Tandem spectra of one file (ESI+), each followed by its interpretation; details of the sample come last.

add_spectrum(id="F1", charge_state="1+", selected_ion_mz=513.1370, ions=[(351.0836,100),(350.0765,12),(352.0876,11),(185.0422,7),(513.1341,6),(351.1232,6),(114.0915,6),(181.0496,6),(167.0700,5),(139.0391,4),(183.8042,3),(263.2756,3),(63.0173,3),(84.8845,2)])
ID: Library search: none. Formula: undetermined. By mass alone: 114.0915 C6H12NO+. Elutes at 178 s.

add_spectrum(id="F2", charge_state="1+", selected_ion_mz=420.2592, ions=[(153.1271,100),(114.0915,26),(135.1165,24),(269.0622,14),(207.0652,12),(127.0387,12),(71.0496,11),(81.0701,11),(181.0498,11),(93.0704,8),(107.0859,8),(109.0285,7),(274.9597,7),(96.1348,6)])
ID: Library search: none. Formula: undetermined. By mass alone: 127.0387 C6H7O3+, 114.0915 C6H12NO+, 109.0285 C6H5O2+, 107.0859 C8H11+, 93.0704 C7H9+, 81.0701 C6H9+, 71.0496 C4H7O+. Elutes at 181 s.

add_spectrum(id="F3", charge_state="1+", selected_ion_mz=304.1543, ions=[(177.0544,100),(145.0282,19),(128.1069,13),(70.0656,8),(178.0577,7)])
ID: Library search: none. Formula: undetermined. By mass alone: 128.1069 C7H14NO+, 70.0656 C4H8N+. Elutes at 167 s.

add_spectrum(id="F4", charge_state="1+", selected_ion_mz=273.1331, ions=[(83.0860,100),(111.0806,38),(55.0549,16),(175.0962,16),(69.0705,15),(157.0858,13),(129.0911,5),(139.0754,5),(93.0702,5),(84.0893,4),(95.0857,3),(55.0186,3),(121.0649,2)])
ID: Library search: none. Formula: undetermined. By mass alone: 157.0858 C8H13O3+, 129.0911 C7H13O2+, 111.0806 C7H11O+, 83.0860 C6H11+, 69.0705 C5H9+. Elutes at 150 s.

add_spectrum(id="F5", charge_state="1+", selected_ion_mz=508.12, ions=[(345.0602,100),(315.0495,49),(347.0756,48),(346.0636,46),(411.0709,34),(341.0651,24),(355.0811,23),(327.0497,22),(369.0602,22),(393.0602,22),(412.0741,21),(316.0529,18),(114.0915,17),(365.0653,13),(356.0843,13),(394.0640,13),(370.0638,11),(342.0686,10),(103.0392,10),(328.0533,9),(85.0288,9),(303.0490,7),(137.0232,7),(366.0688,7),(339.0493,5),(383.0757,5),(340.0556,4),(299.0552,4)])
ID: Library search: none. Formula: undetermined. By mass alone: 114.0915 C6H12NO+, 103.0392 C4H7O3+, 85.0288 C4H5O2+. Elutes at 134 s.

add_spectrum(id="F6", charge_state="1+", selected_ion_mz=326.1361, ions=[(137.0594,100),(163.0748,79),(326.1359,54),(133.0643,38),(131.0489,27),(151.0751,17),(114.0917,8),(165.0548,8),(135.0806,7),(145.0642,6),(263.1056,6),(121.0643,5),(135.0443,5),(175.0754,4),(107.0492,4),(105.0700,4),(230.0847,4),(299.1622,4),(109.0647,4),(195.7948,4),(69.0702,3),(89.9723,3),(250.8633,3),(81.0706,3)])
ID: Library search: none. Formula: undetermined. By mass alone: 135.0806 C9H11O+, 114.0917 C6H12NO+. Elutes at 171 s.

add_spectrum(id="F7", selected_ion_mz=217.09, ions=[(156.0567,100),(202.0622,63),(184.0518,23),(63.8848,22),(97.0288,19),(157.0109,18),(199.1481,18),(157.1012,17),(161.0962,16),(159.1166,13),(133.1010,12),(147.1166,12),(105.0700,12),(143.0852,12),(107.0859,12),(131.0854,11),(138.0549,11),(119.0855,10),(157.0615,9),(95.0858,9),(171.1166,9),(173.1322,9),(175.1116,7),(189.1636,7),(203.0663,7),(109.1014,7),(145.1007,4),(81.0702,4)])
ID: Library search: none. Formula: undetermined. By mass alone: 171.1166 C13H15+, 157.1012 C12H13+, 143.0852 C11H11+, 109.1014 C8H13+, 107.0859 C8H11+, 97.0288 C5H5O2+, 95.0858 C7H11+. Elutes at 178 s.

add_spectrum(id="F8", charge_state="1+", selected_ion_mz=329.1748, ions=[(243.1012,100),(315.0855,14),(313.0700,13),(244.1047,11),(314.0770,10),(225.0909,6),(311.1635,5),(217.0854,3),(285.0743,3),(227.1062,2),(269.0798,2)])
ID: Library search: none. Formula: undetermined. Elutes at 180 s.

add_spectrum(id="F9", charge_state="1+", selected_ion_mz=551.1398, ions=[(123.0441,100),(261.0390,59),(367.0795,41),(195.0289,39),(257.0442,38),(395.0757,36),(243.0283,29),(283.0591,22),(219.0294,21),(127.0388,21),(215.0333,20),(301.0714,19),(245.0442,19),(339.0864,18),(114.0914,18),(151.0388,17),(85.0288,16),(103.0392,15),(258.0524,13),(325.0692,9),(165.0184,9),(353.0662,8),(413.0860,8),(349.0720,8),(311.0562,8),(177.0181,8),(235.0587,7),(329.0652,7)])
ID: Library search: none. Formula: undetermined. By mass alone: 127.0388 C6H7O3+, 123.0441 C7H7O2+, 114.0914 C6H12NO+, 103.0392 C4H7O3+, 85.0288 C4H5O2+. Elutes at 118 s.

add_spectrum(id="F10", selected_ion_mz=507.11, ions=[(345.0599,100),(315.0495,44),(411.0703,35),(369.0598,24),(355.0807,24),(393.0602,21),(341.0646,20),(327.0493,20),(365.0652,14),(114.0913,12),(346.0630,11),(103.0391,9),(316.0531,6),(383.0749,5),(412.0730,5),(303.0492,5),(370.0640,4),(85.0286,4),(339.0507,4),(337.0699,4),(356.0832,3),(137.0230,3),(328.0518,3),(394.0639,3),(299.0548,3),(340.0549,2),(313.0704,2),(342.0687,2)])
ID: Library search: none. Formula: undetermined. By mass alone: 114.0913 C6H12NO+, 103.0391 C4H7O3+. Elutes at 133 s.

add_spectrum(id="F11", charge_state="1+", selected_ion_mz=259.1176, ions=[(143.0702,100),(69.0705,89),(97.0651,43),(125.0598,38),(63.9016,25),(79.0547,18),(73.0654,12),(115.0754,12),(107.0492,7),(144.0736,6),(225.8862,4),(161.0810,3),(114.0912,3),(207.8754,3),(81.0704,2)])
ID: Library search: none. Formula: undetermined. By mass alone: 143.0702 C7H11O3+, 125.0598 C7H9O2+, 115.0754 C6H11O2+, 107.0492 C7H7O+, 97.0651 C6H9O+, 79.0547 C6H7+, 73.0654 C4H9O+, 69.0705 C5H9+. Elutes at 127 s.

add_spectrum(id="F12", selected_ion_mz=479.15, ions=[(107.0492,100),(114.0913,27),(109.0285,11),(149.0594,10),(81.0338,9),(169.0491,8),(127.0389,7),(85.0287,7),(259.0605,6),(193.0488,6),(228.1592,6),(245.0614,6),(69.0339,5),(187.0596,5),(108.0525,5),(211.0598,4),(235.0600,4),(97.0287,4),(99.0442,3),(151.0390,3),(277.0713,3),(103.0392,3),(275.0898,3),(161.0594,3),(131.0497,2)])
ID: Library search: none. Formula: undetermined. By mass alone: 127.0389 C6H7O3+, 114.0913 C6H12NO+, 109.0285 C6H5O2+, 107.0492 C7H7O+, 85.0287 C4H5O2+, 81.0338 C5H5O+, 69.0339 C4H5O+. Elutes at 173 s.

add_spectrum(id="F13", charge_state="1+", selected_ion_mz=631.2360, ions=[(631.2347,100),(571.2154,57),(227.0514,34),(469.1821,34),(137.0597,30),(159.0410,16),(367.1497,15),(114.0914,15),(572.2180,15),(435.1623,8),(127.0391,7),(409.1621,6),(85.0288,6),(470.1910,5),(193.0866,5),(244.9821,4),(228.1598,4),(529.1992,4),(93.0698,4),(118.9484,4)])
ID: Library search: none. Formula: undetermined. By mass alone: 127.0391 C6H7O3+, 114.0914 C6H12NO+, 93.0698 C7H9+, 85.0288 C4H5O2+. Elutes at 183 s.

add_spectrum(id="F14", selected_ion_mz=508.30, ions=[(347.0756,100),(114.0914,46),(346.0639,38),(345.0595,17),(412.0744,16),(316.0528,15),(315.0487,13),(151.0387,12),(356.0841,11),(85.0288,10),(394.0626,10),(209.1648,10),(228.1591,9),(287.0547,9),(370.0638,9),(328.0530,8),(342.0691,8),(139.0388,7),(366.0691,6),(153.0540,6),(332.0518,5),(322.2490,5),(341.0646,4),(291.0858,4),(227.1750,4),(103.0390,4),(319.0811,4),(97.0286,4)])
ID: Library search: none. Formula: undetermined. By mass alone: 139.0388 C7H7O3+, 114.0914 C6H12NO+, 85.0288 C4H5O2+. Elutes at 133 s.

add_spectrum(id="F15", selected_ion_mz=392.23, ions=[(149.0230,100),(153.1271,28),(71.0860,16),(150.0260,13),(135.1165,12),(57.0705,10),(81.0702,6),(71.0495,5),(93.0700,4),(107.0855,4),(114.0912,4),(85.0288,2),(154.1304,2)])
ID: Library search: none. Formula: undetermined. By mass alone: 153.1271 C10H17O+, 81.0702 C6H9+, 71.0860 C5H11+, 71.0495 C4H7O+, 57.0705 C4H9+. Elutes at 182 s.

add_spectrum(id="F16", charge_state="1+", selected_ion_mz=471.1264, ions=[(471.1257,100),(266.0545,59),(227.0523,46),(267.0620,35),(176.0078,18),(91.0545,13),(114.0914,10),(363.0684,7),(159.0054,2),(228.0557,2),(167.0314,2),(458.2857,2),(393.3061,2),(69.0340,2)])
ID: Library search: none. Formula: undetermined. By mass alone: 114.0914 C6H12NO+, 91.0545 C7H7+. Possible markers: 91.0545 (benzyl or tropylium). Elutes at 178 s.

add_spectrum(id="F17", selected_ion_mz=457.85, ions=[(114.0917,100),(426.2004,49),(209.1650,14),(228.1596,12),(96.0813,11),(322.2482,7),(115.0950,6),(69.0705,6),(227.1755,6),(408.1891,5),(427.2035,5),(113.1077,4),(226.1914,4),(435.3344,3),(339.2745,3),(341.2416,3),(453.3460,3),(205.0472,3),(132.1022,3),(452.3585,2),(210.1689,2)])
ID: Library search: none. Formula: undetermined. By mass alone: 114.0917 C6H12NO+, 96.0813 C6H10N+, 69.0705 C5H9+. Elutes at 161 s.

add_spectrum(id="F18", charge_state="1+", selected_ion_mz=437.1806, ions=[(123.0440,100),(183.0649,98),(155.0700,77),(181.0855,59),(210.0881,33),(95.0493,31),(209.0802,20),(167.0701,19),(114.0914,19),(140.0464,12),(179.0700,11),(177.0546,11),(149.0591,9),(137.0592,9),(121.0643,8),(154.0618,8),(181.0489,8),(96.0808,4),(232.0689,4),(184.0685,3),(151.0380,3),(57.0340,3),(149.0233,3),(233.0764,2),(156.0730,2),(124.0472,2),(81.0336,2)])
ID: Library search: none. Formula: undetermined. By mass alone: 155.0700 C8H11O3+, 123.0440 C7H7O2+, 114.0914 C6H12NO+, 95.0493 C6H7O+. Elutes at 167 s.

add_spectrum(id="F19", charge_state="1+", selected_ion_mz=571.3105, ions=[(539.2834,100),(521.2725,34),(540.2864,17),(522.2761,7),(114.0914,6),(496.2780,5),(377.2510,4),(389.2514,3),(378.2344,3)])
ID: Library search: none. Formula: undetermined. By mass alone: 114.0914 C6H12NO+. Elutes at 168 s.

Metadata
Species: Euphorbiaceae
Mass spectrometer: Q-Exactive Plus
Preparation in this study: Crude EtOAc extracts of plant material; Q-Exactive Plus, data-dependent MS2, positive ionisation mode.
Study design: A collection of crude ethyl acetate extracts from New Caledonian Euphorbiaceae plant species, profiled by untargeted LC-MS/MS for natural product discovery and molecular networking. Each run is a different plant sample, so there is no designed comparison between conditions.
Material: plant crude extract
Method: Q-Exactive Plus, ddMS2, positive mode
Extract: ethyl acetate
Setting: New Caledonia
Data set: New Caledonian Euphorbiaceae part1
Accession: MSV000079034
